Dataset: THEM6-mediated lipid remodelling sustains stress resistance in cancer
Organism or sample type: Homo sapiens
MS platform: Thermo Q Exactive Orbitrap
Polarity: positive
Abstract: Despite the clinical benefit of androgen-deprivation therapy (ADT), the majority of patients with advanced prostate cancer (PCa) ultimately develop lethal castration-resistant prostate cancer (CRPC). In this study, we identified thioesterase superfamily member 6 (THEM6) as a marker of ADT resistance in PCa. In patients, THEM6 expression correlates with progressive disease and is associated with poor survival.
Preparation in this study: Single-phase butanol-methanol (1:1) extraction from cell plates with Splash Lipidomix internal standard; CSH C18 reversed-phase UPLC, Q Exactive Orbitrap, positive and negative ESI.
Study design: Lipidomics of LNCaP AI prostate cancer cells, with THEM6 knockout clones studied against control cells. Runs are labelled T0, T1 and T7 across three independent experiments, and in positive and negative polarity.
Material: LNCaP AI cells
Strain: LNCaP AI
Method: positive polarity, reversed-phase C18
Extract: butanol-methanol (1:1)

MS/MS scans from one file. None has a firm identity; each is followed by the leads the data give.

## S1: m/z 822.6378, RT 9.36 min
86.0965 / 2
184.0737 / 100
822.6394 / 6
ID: Likely formula C48H88NO7P ([M+H]+, ion C48H89NO7P+). Estimated probability 0.72.
Peaks:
822.6394 = C48H89NO7P+ precursor
184.0737 = C5H15NO4P+

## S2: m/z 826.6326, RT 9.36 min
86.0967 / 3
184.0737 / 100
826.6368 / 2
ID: Ion formula probably C47H89NO8P+.
Peaks:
826.6368 = C47H89NO8P+ precursor
184.0737 = C5H15NO4P+

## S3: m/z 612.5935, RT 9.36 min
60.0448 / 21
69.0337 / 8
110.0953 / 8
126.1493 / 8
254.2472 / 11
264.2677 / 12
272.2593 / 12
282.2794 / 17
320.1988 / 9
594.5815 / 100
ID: A weak lead: Cer 38:0;O3, C38H77NO4, [M+H]+. Estimated probability 0.51.
Peaks:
594.5815 = C38H76NO3+ (H2O lost)
282.2794 = C18H36NO+
272.2593 = C16H34NO2+
254.2472 = C16H32NO+
69.0337 = C4H5O+
60.0448 = C2H6NO+

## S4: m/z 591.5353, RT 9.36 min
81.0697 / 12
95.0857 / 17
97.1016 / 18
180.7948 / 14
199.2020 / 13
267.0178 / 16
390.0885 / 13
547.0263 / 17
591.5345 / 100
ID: Ion formula probably C38H71O4+.

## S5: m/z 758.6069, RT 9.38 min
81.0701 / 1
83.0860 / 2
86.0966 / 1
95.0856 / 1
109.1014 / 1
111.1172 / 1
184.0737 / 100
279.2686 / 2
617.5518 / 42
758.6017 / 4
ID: Ion formula probably C43H85NO7P+. Likely class: Glycerophospholipids. Estimated probability 0.85.
Peaks:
758.6017 = C43H85NO7P+ precursor
617.5518 = C40H73O4+ (C3H12NO3P lost)
184.0737 = C5H15NO4P+

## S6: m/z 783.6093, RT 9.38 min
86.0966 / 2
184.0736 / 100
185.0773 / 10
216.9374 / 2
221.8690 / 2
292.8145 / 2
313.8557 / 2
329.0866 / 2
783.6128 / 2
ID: Ion formula probably C45H85NO7P+.

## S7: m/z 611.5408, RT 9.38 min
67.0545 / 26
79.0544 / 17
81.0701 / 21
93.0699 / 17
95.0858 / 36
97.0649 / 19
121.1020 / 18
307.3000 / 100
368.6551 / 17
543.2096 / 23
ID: Formula candidates: C41H71O3+, score 0.86. If right, neutral C41H70O3, [M+H]+. Assuming C41H71O3+: fragment formulas: 307.3000 C21H39O+, 121.1020 C9H13+, 97.0649 C6H9O+, 95.0858 C7H11+, 93.0699 C7H9+, 81.0701 C6H9+, 79.0544 C6H7+, 67.0545 C5H7+.

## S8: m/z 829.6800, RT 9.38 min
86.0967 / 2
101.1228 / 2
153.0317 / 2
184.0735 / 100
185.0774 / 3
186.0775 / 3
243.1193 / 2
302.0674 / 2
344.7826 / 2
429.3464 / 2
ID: Ion formula probably C47H94N2O7P+. Estimated probability 0.64.
Peaks:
184.0735 = C5H15NO4P+
